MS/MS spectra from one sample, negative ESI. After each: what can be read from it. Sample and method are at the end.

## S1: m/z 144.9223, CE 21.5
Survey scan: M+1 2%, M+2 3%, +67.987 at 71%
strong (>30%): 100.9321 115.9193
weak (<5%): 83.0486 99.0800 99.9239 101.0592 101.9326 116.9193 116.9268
Likely inorganic or metal-containing ion. (p = 0.80). tR 2096 s.

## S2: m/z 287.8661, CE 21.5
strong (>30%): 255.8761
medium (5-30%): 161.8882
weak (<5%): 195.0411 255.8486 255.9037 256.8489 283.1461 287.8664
Likely inorganic or metal-containing ion. This scan alone may not settle the call. (p = 0.78). tR 2098 s.

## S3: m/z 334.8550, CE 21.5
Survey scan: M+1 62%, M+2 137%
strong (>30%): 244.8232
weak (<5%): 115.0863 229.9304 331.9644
Likely inorganic or metal-containing ion. (p = 0.65). tR 2102 s.

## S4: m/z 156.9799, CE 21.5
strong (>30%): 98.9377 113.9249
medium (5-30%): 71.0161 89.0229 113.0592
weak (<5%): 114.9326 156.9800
Likely inorganic or metal-containing ion. (p = 0.80). tR 2101 s.

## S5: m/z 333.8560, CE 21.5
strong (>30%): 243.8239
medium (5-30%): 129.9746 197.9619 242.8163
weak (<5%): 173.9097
Likely inorganic or metal-containing ion. This scan alone may not settle the call. (p = 0.78). tR 2102 s.

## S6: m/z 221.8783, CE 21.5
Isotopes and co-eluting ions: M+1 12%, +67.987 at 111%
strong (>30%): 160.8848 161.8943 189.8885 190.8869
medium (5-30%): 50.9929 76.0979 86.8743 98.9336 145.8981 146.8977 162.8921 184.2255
Likely inorganic or metal-containing ion. (p = 0.80). tR 2096 s.

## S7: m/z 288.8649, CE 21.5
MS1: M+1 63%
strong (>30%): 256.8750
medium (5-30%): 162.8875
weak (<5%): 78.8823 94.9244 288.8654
Likely inorganic or metal-containing ion. This scan alone may not settle the call. (p = 0.78). tR 2098 s.

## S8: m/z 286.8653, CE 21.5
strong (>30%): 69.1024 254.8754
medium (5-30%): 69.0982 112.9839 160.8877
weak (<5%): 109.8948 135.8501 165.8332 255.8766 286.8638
Likely inorganic or metal-containing ion. (p = 0.80). tR 2097 s.

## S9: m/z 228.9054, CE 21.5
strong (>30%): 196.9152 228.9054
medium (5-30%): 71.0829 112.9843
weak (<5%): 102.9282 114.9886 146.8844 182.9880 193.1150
Likely inorganic or metal-containing ion. (p = 0.80). tR 2100 s.

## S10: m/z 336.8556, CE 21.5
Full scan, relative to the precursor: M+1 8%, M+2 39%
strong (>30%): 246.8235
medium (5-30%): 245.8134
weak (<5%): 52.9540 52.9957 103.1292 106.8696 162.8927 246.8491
Likely inorganic or metal-containing ion. (p = 0.80). tR 2101 s.

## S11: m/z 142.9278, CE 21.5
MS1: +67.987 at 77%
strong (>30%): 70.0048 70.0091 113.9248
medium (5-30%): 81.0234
Likely inorganic or metal-containing ion. This scan alone may not settle the call. (p = 0.78). tR 2100 s.

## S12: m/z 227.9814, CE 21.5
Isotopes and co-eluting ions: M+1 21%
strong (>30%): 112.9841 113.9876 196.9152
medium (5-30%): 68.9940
Likely inorganic or metal-containing ion. (p = 0.80). tR 2101 s.

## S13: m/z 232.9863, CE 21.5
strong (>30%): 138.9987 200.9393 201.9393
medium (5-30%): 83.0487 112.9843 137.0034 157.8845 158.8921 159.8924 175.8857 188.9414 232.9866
Likely inorganic or metal-containing ion. (p = 0.80) The spectrum may be mixed. tR 2103 s.

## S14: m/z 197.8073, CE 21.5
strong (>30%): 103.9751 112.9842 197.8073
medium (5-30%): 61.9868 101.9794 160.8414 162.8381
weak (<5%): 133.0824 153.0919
Likely inorganic or metal-containing ion. (p = 0.80) The spectrum may be mixed. tR 2098 s.

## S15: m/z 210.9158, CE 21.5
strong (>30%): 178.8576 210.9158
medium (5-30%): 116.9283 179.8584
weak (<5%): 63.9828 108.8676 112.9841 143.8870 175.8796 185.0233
Likely inorganic or metal-containing ion. (p = 0.80) The spectrum may be mixed. tR 2096 s.

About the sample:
Species: Solanum lycopersicum
MS platform: Thermo Q Exactive Plus Orbitrap
Sample metadata: strain: Moneymaker; treatment: hypoxia (48 h waterlogging); extract: isopropanol/chloroform/methanol lipid extraction; method: C30 reversed phase, negative mode; material: roots; chromatography: Reversed phase; Thermo Accucore C30 (150 x 2.1mm,2.6um)
Study: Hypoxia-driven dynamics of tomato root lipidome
